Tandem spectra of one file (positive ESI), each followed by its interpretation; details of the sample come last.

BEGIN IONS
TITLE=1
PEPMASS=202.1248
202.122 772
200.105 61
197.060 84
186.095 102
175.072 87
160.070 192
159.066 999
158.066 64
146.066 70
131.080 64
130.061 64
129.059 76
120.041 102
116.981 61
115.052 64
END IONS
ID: Likely formula C13H15NO ([M+H]+, ion C13H16NO+). (p = 0.82). RT = 173 s.
Ranked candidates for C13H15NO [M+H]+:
2-butyl-1H-quinolin-4-one, CCCCc1cc(=O)c2ccccc2[nH]1: 32%
2-(2-methylpropyl)-1H-quinolin-4-one, CC(C)Cc1cc(=O)c2ccccc2[nH]1: 6%
other: 62%

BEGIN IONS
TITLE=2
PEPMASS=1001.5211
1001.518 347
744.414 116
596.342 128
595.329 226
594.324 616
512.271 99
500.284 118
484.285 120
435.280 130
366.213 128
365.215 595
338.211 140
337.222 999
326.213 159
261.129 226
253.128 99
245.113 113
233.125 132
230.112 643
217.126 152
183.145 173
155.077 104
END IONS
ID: Likely formula C50H68N10O12 ([M+H]+, ion C50H69N10O12+). A better scan would help confirm this. (p = 0.92). RT = 175 s.
Ranked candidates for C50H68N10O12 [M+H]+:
CCC(C)C(NC(=O)C1CCCN1C(=O)CNC(=O)C1CCCN1C(=O)C(Cc1ccccc1)NC(=O)C1CCCN1C(=O)C(N)Cc1ccc(O)cc1)C(=O)N1CCCC1C(=O)NC(CC(N)=O)C(=O)O: 43%
other: 57%

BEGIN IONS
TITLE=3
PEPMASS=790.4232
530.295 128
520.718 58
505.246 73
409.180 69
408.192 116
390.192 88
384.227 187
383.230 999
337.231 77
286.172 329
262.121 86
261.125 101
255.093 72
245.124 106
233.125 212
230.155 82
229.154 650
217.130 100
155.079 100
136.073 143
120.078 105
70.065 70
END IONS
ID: Tentatively CCC(C)C(NC(=O)C1CCCN1C(=O)CNC(=O)C1CCCN1C(=O)C(Cc1ccccc1)NC(=O)C1CCCN1C(=O)C(N)Cc1ccc(O)cc1)C(=O)O or a related isomer (C41H55N7O9, [M+H]+). (p = 0.67). RT = 179 s.
Ranked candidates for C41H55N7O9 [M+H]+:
CCC(C)C(NC(=O)C1CCCN1C(=O)CNC(=O)C1CCCN1C(=O)C(Cc1ccccc1)NC(=O)C1CCCN1C(=O)C(N)Cc1ccc(O)cc1)C(=O)O: 67%
other: 33%
Annotated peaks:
286.172 C8H24N5O6+
245.124 C9H17N4O4+
233.125 C8H17N4O4+
229.154 C11H21N2O3+
217.130 C8H17N4O3+
120.078 C3H10N3O2+
70.065 C4H8N+

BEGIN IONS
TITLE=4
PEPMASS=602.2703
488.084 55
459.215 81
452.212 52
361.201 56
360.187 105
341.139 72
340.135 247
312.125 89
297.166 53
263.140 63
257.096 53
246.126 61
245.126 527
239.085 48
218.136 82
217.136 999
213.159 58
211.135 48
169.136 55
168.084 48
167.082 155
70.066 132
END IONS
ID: Likely formula C29H39N5O7S ([M+H]+, ion C29H40N5O7S+). A better scan would help confirm this. (p = 0.72). RT = 183 s.
Ranked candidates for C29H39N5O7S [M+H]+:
CSCCC(NC(=O)C1CCC(=O)N1)C(=O)N1CCCC1C(=O)NC(Cc1ccccc1)C(=O)N1CCCC1C(=O)O (in silico): 16%
other: 84%
Annotated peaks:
213.159 C11H21N2O2+
167.082 C8H11N2O2+
70.066 C4H8N+

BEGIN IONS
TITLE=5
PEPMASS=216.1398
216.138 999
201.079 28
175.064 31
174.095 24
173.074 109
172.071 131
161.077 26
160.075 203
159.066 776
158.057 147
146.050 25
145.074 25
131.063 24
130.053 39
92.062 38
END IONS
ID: Tentatively 4-pentyl-1H-quinolin-2-one, CCCCCc1cc(=O)[nH]c2ccccc12 or a related isomer (C14H17NO, [M+H]+). Likely class: Quinolines and derivatives. A better scan would help confirm this. (p = 0.52). RT = 197 s.
Annotated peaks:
216.138 C14H18NO+ (precursor)
160.075 C10H10NO+ (C4H8 lost)

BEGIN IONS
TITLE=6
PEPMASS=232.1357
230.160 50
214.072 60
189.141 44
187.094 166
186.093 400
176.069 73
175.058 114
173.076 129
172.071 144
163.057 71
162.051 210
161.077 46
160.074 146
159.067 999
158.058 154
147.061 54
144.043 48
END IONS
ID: Likely formula C14H17NO2 ([M+H]+, ion C14H18NO2+). Likely class: Quinolines and derivatives. A better scan would help confirm this. (p = 0.82). RT = 206 s.
Ranked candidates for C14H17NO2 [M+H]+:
1-hydroxy-2-pentylquinolin-4-one, CCCCCc1cc(=O)c2ccccc2n1O: 46%
other: 54%
Annotated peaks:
186.093 C12H12NO+ (C2H6O lost)
176.069 C10H10NO2+ (C4H8 lost)
160.074 C10H10NO+ (C4H8O lost)
144.043 C9H6NO+ (C5H12O lost)

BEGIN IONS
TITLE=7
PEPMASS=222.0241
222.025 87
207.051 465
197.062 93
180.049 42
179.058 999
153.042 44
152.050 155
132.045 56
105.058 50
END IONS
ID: Best ion formula, uncertain: C10H8NO3S+. A better scan would help confirm this. Some main peaks are unassigned, so the spectrum may be mixed. RT = 206 s

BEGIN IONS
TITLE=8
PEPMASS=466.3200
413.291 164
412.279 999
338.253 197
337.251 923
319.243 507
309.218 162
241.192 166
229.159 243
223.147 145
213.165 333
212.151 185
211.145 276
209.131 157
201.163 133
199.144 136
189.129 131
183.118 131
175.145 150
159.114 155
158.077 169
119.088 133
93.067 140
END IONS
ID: Likely formula C26H40O6 ([M+NH4]+, ion C26H44NO6+). Likely class: Steroids and steroid derivatives. (p = 0.73). RT = 220 s.
Annotated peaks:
413.291 C23H41O6+ (C3H3N lost)
337.251 C24H33O+
319.243 C24H31+
229.159 C16H21O+
223.147 C17H19+
213.165 C16H21+
209.131 C16H17+
201.163 C15H21+
189.129 C13H17O+
183.118 C14H15+

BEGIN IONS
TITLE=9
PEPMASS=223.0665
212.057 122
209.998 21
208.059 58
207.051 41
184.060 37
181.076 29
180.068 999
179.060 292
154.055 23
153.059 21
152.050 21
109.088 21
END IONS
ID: Likely calcium adduct ion: CaC10H15O3+. (p = 0.88). RT = 229 s

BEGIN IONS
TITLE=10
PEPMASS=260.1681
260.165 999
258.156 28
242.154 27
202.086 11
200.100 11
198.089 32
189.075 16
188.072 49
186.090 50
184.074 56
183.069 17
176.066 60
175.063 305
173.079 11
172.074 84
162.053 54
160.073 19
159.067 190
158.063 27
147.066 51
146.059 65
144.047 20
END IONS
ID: Likely calcium adduct ion: CaC15H26N+. (p = 0.53). RT = 233 s

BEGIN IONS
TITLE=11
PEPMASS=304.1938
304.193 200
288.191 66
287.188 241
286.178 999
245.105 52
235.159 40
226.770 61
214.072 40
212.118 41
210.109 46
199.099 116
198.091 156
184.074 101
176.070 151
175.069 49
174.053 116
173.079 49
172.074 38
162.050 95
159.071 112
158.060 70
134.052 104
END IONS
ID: Best ion formula, uncertain: C18H26NO3+. A better scan would help confirm this. (p = 0.86). RT = 239 s.
Annotated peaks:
304.193 C18H26NO3+ (precursor)
286.178 C18H24NO2+ (H2O lost)
176.070 C10H10NO2+
174.053 C10H8NO2+
158.060 C10H8NO+

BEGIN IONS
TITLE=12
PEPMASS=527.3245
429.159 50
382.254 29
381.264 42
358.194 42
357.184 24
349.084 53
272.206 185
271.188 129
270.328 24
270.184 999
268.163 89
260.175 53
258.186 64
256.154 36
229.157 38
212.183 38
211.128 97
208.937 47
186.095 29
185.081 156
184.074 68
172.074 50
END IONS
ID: Tentatively Rha-C10-C10, CCCCCCCC(CC(=O)O)OC(=O)CC(CCCCCCC)OC1OC(C)C(O)C(O)C1O or a related isomer (C26H48O9, [M+Na]+). (p = 0.56). RT = 254 s.
Ranked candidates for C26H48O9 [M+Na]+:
Rha-C10-C10, CCCCCCCC(CC(=O)O)OC(=O)CC(CCCCCCC)OC1OC(C)C(O)C(O)C1O: 56%
other: 44%
Annotated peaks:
211.128 C10H20NaO3+
185.081 C9H13O4+

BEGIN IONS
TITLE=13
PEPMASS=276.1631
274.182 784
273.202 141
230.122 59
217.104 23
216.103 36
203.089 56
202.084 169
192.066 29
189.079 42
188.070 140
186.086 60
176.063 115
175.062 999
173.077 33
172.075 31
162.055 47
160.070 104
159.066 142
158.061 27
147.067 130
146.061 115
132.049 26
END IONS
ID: Likely formula C16H21NO3 ([M+H]+, ion C16H22NO3+). Likely class: Quinolines and derivatives. A better scan would help confirm this. (p = 0.83). RT = 257 s.
Ranked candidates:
2-heptyl-1,3-dihydroxyquinolin-4-one, CCCCCCCc1c(O)c(=O)c2ccccc2n1O as [M+H]+: 13%
1-hydroxy-2-(7-hydroxyheptyl)quinolin-1-ium-4-ol, OCCCCCCCc1cc(O)c2ccccc2[n+]1O as [M+H]+: 10%
3-hydroxy-2-(7-hydroxyheptyl)-1H-quinolin-4-one, OCCCCCCCc1nc2ccccc2c(O)c1O as [M+H]+ (in silico): 9%
other: 68%
Annotated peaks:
202.084 C12H12NO2+ (C4H10O lost)
188.070 C11H10NO2+ (C5H12O lost)
162.055 C9H8NO2+
146.061 C9H8NO+

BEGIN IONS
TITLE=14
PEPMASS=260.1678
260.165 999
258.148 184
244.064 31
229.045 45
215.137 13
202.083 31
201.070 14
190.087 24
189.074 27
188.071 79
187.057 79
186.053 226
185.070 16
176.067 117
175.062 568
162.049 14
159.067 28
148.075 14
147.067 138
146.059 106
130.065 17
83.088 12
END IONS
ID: Tentatively 2-heptyl-3-hydroxy-4(1H)-Quinolone, CCCCCCCc1nc2ccccc2c(O)c1O (C16H21NO2, [M+H]+). (p = 0.50). RT = 264 s.
Ranked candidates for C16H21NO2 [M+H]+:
2-heptyl-3-hydroxy-4(1H)-Quinolone, CCCCCCCc1nc2ccccc2c(O)c1O: 50%
other: 50%
Annotated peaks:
260.165 C16H22NO2+ (precursor)
190.087 C11H12NO2+ (C5H10 lost)
188.071 C11H10NO2+ (C5H12 lost)
146.059 C9H8NO+

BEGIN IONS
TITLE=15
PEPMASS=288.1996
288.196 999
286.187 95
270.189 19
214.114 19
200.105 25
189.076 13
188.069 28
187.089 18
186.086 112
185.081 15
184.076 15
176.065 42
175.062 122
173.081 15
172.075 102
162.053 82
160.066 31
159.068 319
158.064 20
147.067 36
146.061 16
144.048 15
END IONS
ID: Ion formula C18H26NO2+; adduct and structure open. Likely class: Quinolines and derivatives. A better scan would help confirm this. (p = 0.94). RT = 272 s.
Annotated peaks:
288.196 C18H26NO2+ (precursor)
200.105 C13H14NO+ (C5H12O lost)
188.069 C11H10NO2+
172.075 C11H10NO+
146.061 C9H8NO+

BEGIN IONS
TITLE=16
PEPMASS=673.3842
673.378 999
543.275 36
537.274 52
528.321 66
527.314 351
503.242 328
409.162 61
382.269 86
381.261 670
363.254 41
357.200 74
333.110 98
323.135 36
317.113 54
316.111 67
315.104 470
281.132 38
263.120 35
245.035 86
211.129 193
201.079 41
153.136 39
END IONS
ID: Tentatively Rha-Rha-C10-C10, CCCCCCCC(CC(=O)O)OC(=O)CC(CCCCCCC)OC1OC(C)C(O)C(O)C1OC1OC(C)C(O)C(O)C1O or a related isomer (C32H58O13, [M+Na]+). Likely class: Fatty Acyls. (p = 0.63). RT = 299 s.
Ranked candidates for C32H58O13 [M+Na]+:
Rha-Rha-C10-C10, CCCCCCCC(CC(=O)O)OC(=O)CC(CCCCCCC)OC1OC(C)C(O)C(O)C1OC1OC(C)C(O)C(O)C1O: 63%
CCCCCCCC(CC(=O)O)OC(=O)CC(CCCCCCC)OC1OC(C)C(O)C(OC2OC(C)C(O)C(O)C2O)C1O: 6%
CCCCCCCC(CC(=O)O)OC(=O)CC(CCCCCCC)OC1(OC2OC(C)C(O)C(O)C2O)COC(C)C(O)C1O: 5%
CCCCCC(C)C(CC(=O)O)OC(=O)CC(OC1OC(C)C(O)C(O)C1OC1OC(C)C(O)C(O)C1O)C(C)CCCCC: 4%
other: 22%
Annotated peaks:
673.378 C32H58NaO13+ (precursor)
543.275 C25H44NaO11+
527.314 C26H48NaO9+
503.242 C22H40NaO11+
211.129 C10H20NaO3+

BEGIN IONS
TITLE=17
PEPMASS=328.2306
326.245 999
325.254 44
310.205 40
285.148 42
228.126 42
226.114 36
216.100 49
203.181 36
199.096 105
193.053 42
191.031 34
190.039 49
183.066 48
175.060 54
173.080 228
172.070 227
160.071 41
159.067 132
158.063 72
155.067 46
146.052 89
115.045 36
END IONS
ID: Best ion formula, uncertain: C21H30NO2+. A better scan would help confirm this. Some main peaks are unassigned, so the spectrum may be mixed. RT = 303 s

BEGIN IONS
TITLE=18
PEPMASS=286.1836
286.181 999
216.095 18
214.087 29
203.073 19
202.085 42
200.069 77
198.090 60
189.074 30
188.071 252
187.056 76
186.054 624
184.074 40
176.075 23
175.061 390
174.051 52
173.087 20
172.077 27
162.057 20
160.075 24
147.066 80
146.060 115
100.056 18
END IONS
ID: Likely calcium adduct ion: CaC15H29NNa+. (p = 0.79). RT = 305 s

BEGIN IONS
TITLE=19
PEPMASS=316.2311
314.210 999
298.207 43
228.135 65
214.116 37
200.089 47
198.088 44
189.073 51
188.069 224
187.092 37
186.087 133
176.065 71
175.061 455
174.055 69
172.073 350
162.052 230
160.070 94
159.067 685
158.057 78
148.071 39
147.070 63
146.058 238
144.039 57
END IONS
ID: Best ion formula, uncertain: C20H30NO2+. RT = 307 s

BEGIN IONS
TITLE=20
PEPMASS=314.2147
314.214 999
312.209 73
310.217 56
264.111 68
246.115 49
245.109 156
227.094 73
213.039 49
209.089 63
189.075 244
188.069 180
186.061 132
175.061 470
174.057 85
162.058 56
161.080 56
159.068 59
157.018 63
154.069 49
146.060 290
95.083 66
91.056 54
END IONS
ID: Best ion formula, uncertain: C20H28NO2+. A better scan would help confirm this. RT = 311 s

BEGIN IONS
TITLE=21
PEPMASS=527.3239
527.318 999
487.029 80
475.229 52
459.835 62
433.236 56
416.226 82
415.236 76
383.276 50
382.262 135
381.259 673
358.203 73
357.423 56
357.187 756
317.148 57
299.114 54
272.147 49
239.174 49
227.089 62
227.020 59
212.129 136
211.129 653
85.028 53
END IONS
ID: Tentatively Rha-C10-C10, CCCCCCCC(CC(=O)O)OC(=O)CC(CCCCCCC)OC1OC(C)C(O)C(O)C1O or a related isomer (C26H48O9, [M+Na]+). (p = 0.58). RT = 313 s.
Ranked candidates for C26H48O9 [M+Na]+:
Rha-C10-C10, CCCCCCCC(CC(=O)O)OC(=O)CC(CCCCCCC)OC1OC(C)C(O)C(O)C1O: 45%
other: 55%
Annotated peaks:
527.318 C26H48NaO9+ (precursor)
433.236 C19H38NaO9+ (C7H10 lost)
415.236 C21H35O8+
381.259 C20H38NaO5+
211.129 C10H20NaO3+
85.028 C4H5O2+

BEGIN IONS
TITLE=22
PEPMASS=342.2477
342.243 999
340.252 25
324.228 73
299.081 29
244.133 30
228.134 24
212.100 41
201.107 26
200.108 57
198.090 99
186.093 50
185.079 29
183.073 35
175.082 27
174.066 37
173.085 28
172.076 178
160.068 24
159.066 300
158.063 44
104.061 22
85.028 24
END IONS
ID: Best ion formula, uncertain: C22H32NO2+. A better scan would help confirm this. (p = 0.89). RT = 316 s.
Annotated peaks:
342.243 C22H32NO2+ (precursor)
324.228 C22H30NO+ (H2O lost)
244.133 C15H18NO2+ (C7H14 lost)
200.108 C13H14NO+
198.090 C13H12NO+
186.093 C12H12NO+
172.076 C11H10NO+
85.028 C4H5O2+

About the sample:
Organism: Pseudomonas aeruginosa
Acquired on: microTOF LC
Preparation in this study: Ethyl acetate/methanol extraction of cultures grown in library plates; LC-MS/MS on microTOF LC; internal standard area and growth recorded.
Extract: ethyl acetate/methanol
Genotype: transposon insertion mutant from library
Strain: PA14
Title: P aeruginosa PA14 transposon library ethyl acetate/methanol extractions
Keywords: proteomics
